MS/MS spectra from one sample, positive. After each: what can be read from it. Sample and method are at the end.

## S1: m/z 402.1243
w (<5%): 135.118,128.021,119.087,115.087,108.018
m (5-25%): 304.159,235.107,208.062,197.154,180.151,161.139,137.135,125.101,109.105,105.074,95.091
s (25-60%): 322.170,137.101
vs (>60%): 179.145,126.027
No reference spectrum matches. No confident formula. Neutral losses: SO3 to 322.170. Fragments with one fitting formula: 161.139 C6H17N4O+. Retention time: 178 s.

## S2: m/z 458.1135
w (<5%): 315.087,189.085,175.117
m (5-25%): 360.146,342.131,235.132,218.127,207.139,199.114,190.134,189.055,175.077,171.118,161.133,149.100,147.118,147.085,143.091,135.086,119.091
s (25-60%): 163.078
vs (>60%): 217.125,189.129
Ion formula probably C19H21N3NaO9+. Another ion of the same compound would help confirm this. Retention time: 60 s.

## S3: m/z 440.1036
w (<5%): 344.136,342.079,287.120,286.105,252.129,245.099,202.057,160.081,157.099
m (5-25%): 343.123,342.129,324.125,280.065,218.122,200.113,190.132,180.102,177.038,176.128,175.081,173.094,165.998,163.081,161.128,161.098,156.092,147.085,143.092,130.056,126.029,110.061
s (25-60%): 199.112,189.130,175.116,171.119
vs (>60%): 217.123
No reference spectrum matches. No confident formula. Neutral losses: H3PO4 to 342.129. Fragments with one fitting formula: 110.061 C6H8NO+. Retention time: 44 s.

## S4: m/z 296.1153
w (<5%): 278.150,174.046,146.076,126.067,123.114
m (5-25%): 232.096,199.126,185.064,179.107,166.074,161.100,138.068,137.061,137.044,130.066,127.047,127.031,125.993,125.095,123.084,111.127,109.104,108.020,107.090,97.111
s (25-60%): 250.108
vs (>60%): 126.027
Ion formula probably C11H22NO6S+. Some main peaks are unassigned, so the spectrum may be mixed. Retention time: 154 s.

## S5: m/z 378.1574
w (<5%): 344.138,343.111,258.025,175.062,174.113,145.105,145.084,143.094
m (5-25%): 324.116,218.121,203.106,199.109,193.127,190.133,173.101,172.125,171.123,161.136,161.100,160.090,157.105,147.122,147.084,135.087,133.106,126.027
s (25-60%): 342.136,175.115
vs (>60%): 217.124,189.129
Likely formula C16H27NO7S ([M+H]+, ion C16H28NO7S+). Retention time: 89 s.
Fragment ions: 342.136 C16H24NO5S+; 218.121 C10H20NO2S+; 217.124 C14H17O2+; 203.106 C13H15O2+; 193.127 C9H21O2S+; 189.129 C13H17O+; 175.115 C9H19OS+; 175.062 C7H11O5+; 174.113 C8H16NO3+; 173.101 C9H17OS+; 161.136 C9H21S+; 161.100 C8H17OS+; 157.105 C9H17S+; 147.122 C8H19S+; 147.084 C7H15OS+; 145.105 C8H17S+; 133.106 C7H17S+

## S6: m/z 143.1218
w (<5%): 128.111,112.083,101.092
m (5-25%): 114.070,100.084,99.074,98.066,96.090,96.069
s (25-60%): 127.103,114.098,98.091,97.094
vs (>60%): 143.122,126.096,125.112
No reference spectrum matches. No confident formula. Neutral losses: NH3 to 126.096, H2O to 125.112. Retention time: 22 s.

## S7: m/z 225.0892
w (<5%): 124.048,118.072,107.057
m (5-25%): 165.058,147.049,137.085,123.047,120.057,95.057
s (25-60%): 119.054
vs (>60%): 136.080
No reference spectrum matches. Formula candidates: C7H17N2O4S+ (score 0.16, explains 58%). Retention time: 55 s.

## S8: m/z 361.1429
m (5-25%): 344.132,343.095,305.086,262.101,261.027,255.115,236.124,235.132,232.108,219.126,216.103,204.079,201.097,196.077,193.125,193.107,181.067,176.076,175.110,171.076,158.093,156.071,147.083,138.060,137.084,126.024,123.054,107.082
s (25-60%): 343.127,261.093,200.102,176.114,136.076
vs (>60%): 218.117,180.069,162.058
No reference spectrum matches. No confident formula. Retention time: 173 s.

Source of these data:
Source given for the study: animalia
MS platform: maXis
Preparation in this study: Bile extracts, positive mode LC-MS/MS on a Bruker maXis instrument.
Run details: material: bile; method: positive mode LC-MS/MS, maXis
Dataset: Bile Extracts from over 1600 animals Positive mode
Tags: Bile Acids, Animals, Bile Salts
